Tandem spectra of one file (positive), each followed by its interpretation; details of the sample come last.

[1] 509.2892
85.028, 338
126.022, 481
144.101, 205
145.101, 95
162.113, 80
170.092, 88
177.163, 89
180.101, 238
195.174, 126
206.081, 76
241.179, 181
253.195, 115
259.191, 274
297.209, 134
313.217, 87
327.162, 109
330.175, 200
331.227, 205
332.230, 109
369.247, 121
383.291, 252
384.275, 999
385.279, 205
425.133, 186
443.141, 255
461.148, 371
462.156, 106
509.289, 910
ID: Ion C23H45N2O8S+, likely [M+H]+ of C23H44N2O8S; structure open. A better scan would help confirm this. Estimated probability 0.85. Retention time: 275 s.
Annotated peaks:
85.028 C4H5O2+
126.022 C2H8NO3S+
144.101 C7H14NO2+
145.101 C11H13+
162.113 C7H16NO3+
177.163 C13H21+
180.101 C10H14NO2+
195.174 C13H23O+
206.081 C11H12NO3+
241.179 C14H25O3+
253.195 C19H25+
259.191 C14H27O4+
297.209 C20H27NO+•
313.217 C21H29O2+ loss of C2H16N2O6S
331.227 C21H31O3+ loss of C2H14N2O5S
383.291 C21H39N2O4+ loss of C2H6O4S
384.275 C21H38NO5+ loss of C2H7NO3S
509.289 precursor
Ranked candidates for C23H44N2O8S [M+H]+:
C[N+](C)(C)CC(CC(=O)[O-])OC(=O)CCCCCCCCCCCCC(=O)NCCS(=O)(=O)O (in silico) (18%)
not listed (82%)

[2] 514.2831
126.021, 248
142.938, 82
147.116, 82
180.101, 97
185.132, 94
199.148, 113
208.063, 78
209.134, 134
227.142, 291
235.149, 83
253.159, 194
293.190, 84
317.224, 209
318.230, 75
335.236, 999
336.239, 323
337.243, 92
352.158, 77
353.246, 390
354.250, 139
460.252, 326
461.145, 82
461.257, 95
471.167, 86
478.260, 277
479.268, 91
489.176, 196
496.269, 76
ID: Tentatively 7-oxo-taurodeoxycholate, CC(CCC(=O)NCCS(=O)(=O)O)C1CCC2C3C(=O)CC4CC(O)CCC4(C)C3CC(O)C12C (C26H43NO7S, [M+H]+). Likely class: Steroids and steroid derivatives. Estimated probability 0.69. Retention time: 278 s.
Annotated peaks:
126.021 C2H8NO3S+
147.116 C11H15+
180.101 C10H14NO2+
185.132 C14H17+
199.148 C15H19+
208.063 C7H14NO4S+
227.142 C16H19O+
235.149 C18H19+
253.159 C18H21O+
335.236 C24H31O+ loss of C2H13NO6S
352.158 C18H26NO4S+ loss of C8H18O3
353.246 C24H33O2+ loss of C2H11NO5S
460.252 C26H38NO4S+ loss of 3 H2O
478.260 C26H40NO5S+ loss of 2 H2O
Ranked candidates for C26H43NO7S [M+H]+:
7-oxo-taurodeoxycholate, CC(CCC(=O)NCCS(=O)(=O)O)C1CCC2C3C(=O)CC4CC(O)CCC4(C)C3CC(O)C12C (69%)
not listed (31%)

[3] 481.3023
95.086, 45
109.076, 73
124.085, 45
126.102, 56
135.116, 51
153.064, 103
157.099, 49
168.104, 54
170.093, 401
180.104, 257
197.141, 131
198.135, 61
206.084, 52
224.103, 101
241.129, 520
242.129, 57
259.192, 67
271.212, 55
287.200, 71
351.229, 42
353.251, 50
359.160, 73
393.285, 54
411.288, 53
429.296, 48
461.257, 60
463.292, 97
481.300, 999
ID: Ion C24H41N4O6+, likely [M+H]+ of C24H40N4O6; structure open. Likely class: Peptidomimetics. A better scan would help confirm this. Estimated probability 0.89. Retention time: 280 s.
Annotated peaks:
95.086 C7H11+
109.076 C6H9N2+
126.102 C6H12N3+
170.093 C7H12N3O2+
224.103 C10H14N3O3+
241.129 C10H17N4O3+
259.192 C15H23N4+
271.212 C13H27N4O2+
287.200 C19H27O2+ loss of C5H14N4O4
393.285 C21H37N4O3+ loss of C3H4O3
463.292 C24H39N4O5+ loss of H2O
481.300 precursor
Ranked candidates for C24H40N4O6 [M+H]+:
Cn1cncc1CC(NC(=O)CCNC(=O)CCCCCCCCCCCCC(=O)O)C(=O)O (in silico) (20%)
not listed (80%)

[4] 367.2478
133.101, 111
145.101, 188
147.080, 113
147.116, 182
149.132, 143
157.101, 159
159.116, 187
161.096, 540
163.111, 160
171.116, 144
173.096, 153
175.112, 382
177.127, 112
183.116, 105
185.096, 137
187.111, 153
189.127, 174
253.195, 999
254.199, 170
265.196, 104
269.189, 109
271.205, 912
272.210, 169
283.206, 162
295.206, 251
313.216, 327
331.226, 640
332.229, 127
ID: Tentatively Cortolone, CC12CCC(O)CC1CCC1C2C(=O)CC2(C)C1CCC2(O)C(O)CO (C21H34O5, [M+H]+). Likely class: Steroids and steroid derivatives. Estimated probability 0.56. Retention time: 283 s.
Annotated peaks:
133.101 C10H13+
145.101 C11H13+
147.080 C10H11O+
147.116 C11H15+
149.132 C11H17+
157.101 C12H13+
159.116 C12H15+
161.096 C11H13O+
163.111 C11H15O+
171.116 C13H15+ loss of C8H20O5
173.096 C12H13O+ loss of C9H22O4
175.112 C12H15O+ loss of C9H20O4
177.127 C12H17O+ loss of C9H18O4
183.116 C14H15+ loss of C7H20O5
185.096 C13H13O+ loss of C8H22O4
187.111 C13H15O+ loss of C8H20O4
189.127 C13H17O+ loss of C8H18O4
253.195 C19H25+ loss of C2H10O5
265.196 C20H25+ loss of CH10O5
269.189 C19H25O+ loss of C2H10O4
271.205 C19H27O+ loss of C2H8O4
283.206 C20H27O+ loss of CH8O4
295.206 C21H27O+ loss of H8O4
313.216 C21H29O2+ loss of 3 H2O
331.226 C21H31O3+ loss of 2 H2O
Ranked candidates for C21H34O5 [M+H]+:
Cortolone, CC12CCC(O)CC1CCC1C2C(=O)CC2(C)C1CCC2(O)C(O)CO (56%)
not listed (44%)

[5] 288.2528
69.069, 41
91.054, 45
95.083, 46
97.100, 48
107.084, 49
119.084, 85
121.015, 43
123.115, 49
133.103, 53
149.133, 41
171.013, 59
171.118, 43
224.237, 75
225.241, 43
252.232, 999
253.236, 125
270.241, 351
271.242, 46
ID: Ion C16H34NO3+, likely [M+H]+ of C16H33NO3; structure open. A better scan would help confirm this. Estimated probability 0.90. Retention time: 288 s.
Annotated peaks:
69.069 C5H9+
91.054 C7H7+ loss of C9H27NO3
97.100 C7H13+ loss of C9H21NO3
149.133 C11H17+ loss of C5H17NO3
224.237 C15H30N+ loss of CH2O2 + H2O
252.232 C16H30NO+ loss of 2 H2O
270.241 C16H32NO2+ loss of H2O

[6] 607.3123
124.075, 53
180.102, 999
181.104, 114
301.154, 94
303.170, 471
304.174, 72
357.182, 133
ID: Ion C33H43N4O7+, likely [M+H]+ of C33H42N4O7; structure open. Likely class: Tetrapyrroles and derivatives. Estimated probability 0.88. Retention time: 288 s.
Annotated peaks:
124.075 C7H10NO+
180.102 C10H14NO2+
301.154 C17H21N2O3+
303.170 C17H23N2O3+
357.182 C20H25N2O4+

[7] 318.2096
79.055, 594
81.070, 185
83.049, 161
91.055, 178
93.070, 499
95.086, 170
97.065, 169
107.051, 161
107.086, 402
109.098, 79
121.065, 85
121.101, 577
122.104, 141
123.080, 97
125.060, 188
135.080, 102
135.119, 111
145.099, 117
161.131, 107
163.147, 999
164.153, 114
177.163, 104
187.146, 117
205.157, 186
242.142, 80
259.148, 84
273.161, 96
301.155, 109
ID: Tentative formulas, best first: C16H32NO3S+ (62% of fragment height). If right, neutral C16H31NO3S, [M+H]+. Under C16H32NO3S+: main product ions: 177.163 C13H21+, 163.147 C12H19+, 161.131 C12H17+, 135.080 C9H11O+, 125.060 C7H9O2+, 123.080 C8H11O+, 121.101 C9H13+, 121.065 C8H9O+, 107.086 C8H11+, 97.065 C6H9O+, 95.086 C7H11+, 93.070 C7H9+, 91.055 C7H7+, 83.049 C5H7O+, 81.070 C6H9+, 79.055 C6H7+. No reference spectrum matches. Retention time: 289 s.

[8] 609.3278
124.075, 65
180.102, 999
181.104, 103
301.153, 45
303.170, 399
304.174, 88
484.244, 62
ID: Ion C33H45N4O7+, likely [M+H]+ of C33H44N4O7; structure open. Likely class: Tetrapyrroles and derivatives. Estimated probability 0.87. Retention time: 293 s.
Annotated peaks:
124.075 C7H10NO+
180.102 C10H14NO2+
301.153 C17H21N2O3+
303.170 C17H23N2O3+
484.244 C26H34N3O6+ loss of C7H11NO
Ranked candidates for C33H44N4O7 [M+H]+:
CCC1=C(C)C(Cc2[nH]c(Cc3[nH]c(CC4NC(=O)C(C)=C4CCO)c(C)c3CCC(=O)O)c(CCC(=O)O)c2C)NC1=O (30%)
CC=C1C(=O)NC(Cc2[nH]c(Cc3[nH]c(=CC4NC(=O)C(C)C4CC)c(=CO)c3CCC(=O)O)c(CCC(=O)O)c2C)C1C (4%)
CCC1C(=O)NC(Cc2[nH]c(Cc3[nH]c(C=C4NC(=O)C(C)C4CC)c(C)c3CCC(=O)O)c(CCC(=O)O)c2C)C1=CO (4%)
not listed (62%)

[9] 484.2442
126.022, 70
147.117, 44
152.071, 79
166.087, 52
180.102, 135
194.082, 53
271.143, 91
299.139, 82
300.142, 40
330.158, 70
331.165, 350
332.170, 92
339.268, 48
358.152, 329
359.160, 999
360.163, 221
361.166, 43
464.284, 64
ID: Composition C26H34N3O6+; not identified further. Likely class: Tetrapyrroles and derivatives. A better scan would help confirm this. Estimated probability 0.95. Retention time: 293 s.
Annotated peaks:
147.117 C11H15+
152.071 C8H10NO2+
166.087 C9H12NO2+
180.102 C10H14NO2+
194.082 C10H12NO3+
271.143 C16H19N2O2+
299.139 C17H19N2O3+ loss of C9H15NO3
331.165 C18H23N2O4+ loss of C8H11NO2
358.152 C19H22N2O5+•
359.160 C19H23N2O5+ loss of C7H11NO

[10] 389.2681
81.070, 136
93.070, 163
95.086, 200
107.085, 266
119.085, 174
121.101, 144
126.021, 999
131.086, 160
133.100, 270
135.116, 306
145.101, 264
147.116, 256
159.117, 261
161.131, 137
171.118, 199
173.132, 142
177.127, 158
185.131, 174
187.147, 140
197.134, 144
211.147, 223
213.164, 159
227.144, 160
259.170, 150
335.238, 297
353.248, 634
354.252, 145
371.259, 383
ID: Composition C24H37O4+; not identified further. Likely class: Steroids and steroid derivatives. Estimated probability 1.00. Retention time: 298 s.
Annotated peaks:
81.070 C6H9+
93.070 C7H9+
95.086 C7H11+
107.085 C8H11+
119.085 C9H11+
121.101 C9H13+
131.086 C10H11+
133.100 C10H13+
135.116 C10H15+
145.101 C11H13+
147.116 C11H15+
159.117 C12H15+
173.132 C13H17+
177.127 C12H17O+
187.147 C14H19+
211.147 C16H19+ loss of C8H18O4
213.164 C16H21+ loss of C8H16O4
259.170 C17H23O2+ loss of C7H14O2
353.248 C24H33O2+ loss of 2 H2O

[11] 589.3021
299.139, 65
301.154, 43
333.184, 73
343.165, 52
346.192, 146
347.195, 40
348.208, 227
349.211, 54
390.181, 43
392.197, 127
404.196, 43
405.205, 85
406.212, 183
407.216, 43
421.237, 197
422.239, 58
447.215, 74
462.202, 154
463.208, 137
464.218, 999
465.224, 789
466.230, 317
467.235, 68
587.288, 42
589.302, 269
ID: Ion C33H41N4O6+, likely [M+H]+ of C33H40N4O6; structure open. Likely class: Tetrapyrroles and derivatives. Estimated probability 0.86. Retention time: 299 s.
Annotated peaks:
299.139 C17H19N2O3+
301.154 C17H21N2O3+
333.184 C23H25O2+
343.165 C19H23N2O4+
390.181 C23H24N3O3+ loss of C10H17NO3
392.197 C23H26N3O3+ loss of C10H15NO3
404.196 C24H26N3O3+ loss of C9H15NO3
405.205 C26H29O4+ loss of C7H12N4O2
406.212 C24H28N3O3+ loss of C9H13NO3
447.215 C28H31O5+ loss of C5H10N4O
462.202 C26H28N3O5+ loss of C7H13NO
463.208 C26H29N3O5+•
464.218 C26H30N3O5+ loss of C7H11NO
589.302 precursor
Ranked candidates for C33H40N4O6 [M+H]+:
CC=C1C(=CC2=NC(=Cc3[nH]c(CC4NC(=O)C(CC)=C4C)c(C)c3CCC(=O)O)C(CCC(=O)O)=C2C)NC(=O)C1C (in silico) (13%)
not listed (87%)

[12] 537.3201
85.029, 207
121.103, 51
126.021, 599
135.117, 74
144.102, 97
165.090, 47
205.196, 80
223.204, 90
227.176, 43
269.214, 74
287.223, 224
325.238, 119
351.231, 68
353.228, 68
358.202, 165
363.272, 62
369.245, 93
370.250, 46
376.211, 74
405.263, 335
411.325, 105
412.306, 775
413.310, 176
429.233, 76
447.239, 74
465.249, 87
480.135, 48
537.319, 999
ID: Ion C25H49N2O8S+, likely [M+H]+ of C25H48N2O8S; structure open. Likely class: Fatty Acyls. Estimated probability 0.89. Retention time: 301 s.
Annotated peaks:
135.117 C10H15+
144.102 C7H14NO2+
165.090 C10H13O2+
287.223 C19H29NO+•
325.238 C19H33O4+
351.231 C16H35N2O4S+ loss of C9H14O4
353.228 C15H33N2O7+ loss of C10H16OS
369.245 C21H37O3S+ loss of C4H12N2O5
405.263 C24H37O5+ loss of CH12N2O3S
412.306 C23H42NO5+ loss of C2H7NO3S
447.239 C22H39O7S+ loss of C3H10N2O
465.249 C22H41O8S+ loss of C3H8N2
537.319 precursor
Ranked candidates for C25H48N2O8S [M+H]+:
C[N+](C)(C)CC(CC(=O)[O-])OC(=O)CCCCCCCCCCCCCCC(=O)NCCS(=O)(=O)O (in silico) (22%)
not listed (78%)

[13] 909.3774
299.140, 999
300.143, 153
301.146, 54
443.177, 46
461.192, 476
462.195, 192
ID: Tentatively C=CC1=C(C)C(=Cc2[nH]c(Cc3[nH]c(C=C4NC(=O)C(C)=C4C=C)c(C)c3CCC(=O)OC3OC(CO)C(O)C(O)C3O)c(CCC(=O)OC3OC(CO)C(O)C(O)C3O)c2C)NC1=O or a related isomer (C45H56N4O16, [M+H]+). Estimated probability 0.55. Retention time: 308 s.
Annotated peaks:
299.140 C20H17N3+•
461.192 C23H29N2O8+
Ranked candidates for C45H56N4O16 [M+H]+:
C=CC1=C(C)C(=Cc2[nH]c(Cc3[nH]c(C=C4NC(=O)C(C)=C4C=C)c(C)c3CCC(=O)OC3OC(CO)C(O)C(O)C3O)c(CCC(=O)OC3OC(CO)C(O)C(O)C3O)c2C)NC1=O (55%)
C=CC1=C(C)C(=Cc2[nH]c(Cc3c(CCC(=O)OC4OC(CO)C(O)C(O)C4O)c(C)c(C=C4NC(=O)C(C)=C4C=C)n3C3OC(CO)C(O)C(O)C3O)c(CCC(=O)O)c2C)NC1=O (in silico) (3%)
not listed (42%)

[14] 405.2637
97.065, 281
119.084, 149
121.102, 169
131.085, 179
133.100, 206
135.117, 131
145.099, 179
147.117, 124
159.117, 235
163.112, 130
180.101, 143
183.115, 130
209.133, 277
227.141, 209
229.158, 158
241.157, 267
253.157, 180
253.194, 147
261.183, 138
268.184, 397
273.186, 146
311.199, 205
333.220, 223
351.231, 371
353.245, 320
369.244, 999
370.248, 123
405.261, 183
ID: Ion C24H37O5+, likely [M+H]+ of C24H36O5; structure open. Retention time: 310 s.

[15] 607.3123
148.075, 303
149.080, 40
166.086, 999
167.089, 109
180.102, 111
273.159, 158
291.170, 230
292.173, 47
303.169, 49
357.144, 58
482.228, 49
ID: Ion C33H43N4O7+, likely [M+H]+ of C33H42N4O7; structure open. Likely class: Tetrapyrroles and derivatives. Estimated probability 0.73. Retention time: 311 s.
Annotated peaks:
148.075 C9H10NO+
166.086 C9H12NO2+
180.102 C10H14NO2+
273.159 C16H21N2O2+
291.170 C16H23N2O3+
303.169 C17H23N2O3+
357.144 C19H21N2O5+
482.228 C26H32N3O6+ loss of C7H11NO

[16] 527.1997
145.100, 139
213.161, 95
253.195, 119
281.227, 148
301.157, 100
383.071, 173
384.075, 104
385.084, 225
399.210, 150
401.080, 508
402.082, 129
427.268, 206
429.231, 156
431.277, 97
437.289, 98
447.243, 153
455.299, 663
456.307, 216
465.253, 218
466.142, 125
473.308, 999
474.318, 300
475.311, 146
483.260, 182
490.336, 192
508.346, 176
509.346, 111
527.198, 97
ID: Precursor loses SO3 to 447.243. Formula: undetermined. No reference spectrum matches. Retention time: 313 s.

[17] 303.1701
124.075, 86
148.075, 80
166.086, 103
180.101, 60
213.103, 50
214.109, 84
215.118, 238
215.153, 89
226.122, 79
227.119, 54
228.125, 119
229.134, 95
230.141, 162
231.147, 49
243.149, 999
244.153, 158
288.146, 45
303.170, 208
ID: Tentatively CCC1=C(C)C(=O)NC1=Cc1[nH]c(C)c(CCC(=O)O)c1C or a related isomer (C17H22N2O3, [M+H]+). Likely class: Tetrapyrroles and derivatives. Estimated probability 0.52. Retention time: 314 s.
Annotated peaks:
124.075 C7H10NO+ loss of C10H13NO2
148.075 C9H10NO+ loss of C8H13NO2
166.086 C9H12NO2+ loss of C8H11NO
180.101 C10H14NO2+ loss of C7H9NO
215.118 C13H15N2O+ loss of C4H8O2
215.153 C14H19N2+ loss of C3H4O3
226.122 C15H16NO+ loss of C2H7NO2
228.125 C14H16N2O+•
229.134 C14H17N2O+ loss of C3H6O2
230.141 C14H18N2O+•
243.149 C15H19N2O+ loss of C2H4O2
303.170 precursor
Ranked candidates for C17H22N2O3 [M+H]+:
CCC1=C(C)C(=O)NC1=Cc1[nH]c(C)c(CCC(=O)O)c1C (20%)
CCC1=C(CC)C(=Cc2[nH]cc(CCC(=O)O)c2C)NC1=O (4%)
CCC1=C(C)C(=O)NC1=Cc1cc(C)c(CCCC(=O)O)[nH]1 (3%)
not listed (73%)

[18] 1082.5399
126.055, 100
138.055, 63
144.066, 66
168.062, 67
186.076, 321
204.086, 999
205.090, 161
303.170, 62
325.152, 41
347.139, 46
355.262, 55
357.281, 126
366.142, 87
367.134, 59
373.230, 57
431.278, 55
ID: Ion formula probably C50H84NO24+. Another ion of the same compound would help confirm this. Estimated probability 0.71. Retention time: 315 s.
Annotated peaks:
126.055 C6H8NO2+
138.055 C7H8NO2+
186.076 C8H12NO4+
204.086 C8H14NO5+
355.262 C24H35O2+
367.134 C25H19O3+
431.278 C26H39O5+

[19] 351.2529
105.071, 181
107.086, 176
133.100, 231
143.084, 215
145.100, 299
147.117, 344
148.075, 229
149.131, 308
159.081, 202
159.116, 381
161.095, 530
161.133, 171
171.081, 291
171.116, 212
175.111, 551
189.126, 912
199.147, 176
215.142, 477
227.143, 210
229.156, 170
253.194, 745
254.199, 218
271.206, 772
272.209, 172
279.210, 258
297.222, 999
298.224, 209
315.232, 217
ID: Tentatively Pregnanetriolone, CC(O)C1(O)CCC2C3CCC4CC(O)CCC4(C)C3C(=O)CC21C (C21H34O4, [M+H]+). Likely class: Steroids and steroid derivatives. Estimated probability 0.51. Retention time: 316 s.
Annotated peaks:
107.086 C8H11+
133.100 C10H13+
143.084 C11H11+
145.100 C11H13+
147.117 C11H15+
149.131 C11H17+
159.081 C11H11O+ loss of C10H24O3
159.116 C12H15+ loss of C9H20O4
161.095 C11H13O+ loss of C10H22O3
161.133 C12H17+ loss of C9H18O4
171.081 C12H11O+ loss of C9H24O3
171.116 C13H15+ loss of C8H20O4
175.111 C12H15O+ loss of C9H20O3
189.126 C13H17O+ loss of C8H18O3
253.194 C19H25+ loss of C2H10O4
271.206 C19H27O+ loss of C2H8O3
279.210 C21H27+ loss of H8O4
297.222 C21H29O+ loss of 3 H2O
315.232 C21H31O2+ loss of 2 H2O
Ranked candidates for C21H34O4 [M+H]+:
Pregnanetriolone, CC(O)C1(O)CCC2C3CCC4CC(O)CCC4(C)C3C(=O)CC21C (51%)
CC(O)C1C(O)CC2C3CCC4CC(O)CCC4(C)C3C(=O)CC21C (11%)
CC(O)C1CCC2C3CCC4CC(O)CC(O)C4(C)C3C(=O)CC12C (4%)
not listed (34%)

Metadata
Source: Acinonyx jubatus
Instrument: maXis
Treatment: diet change to new meat diet
Time: DAY 20
Method: C18 positive ESI maXis
Health: healthy
Material: feces
Dataset: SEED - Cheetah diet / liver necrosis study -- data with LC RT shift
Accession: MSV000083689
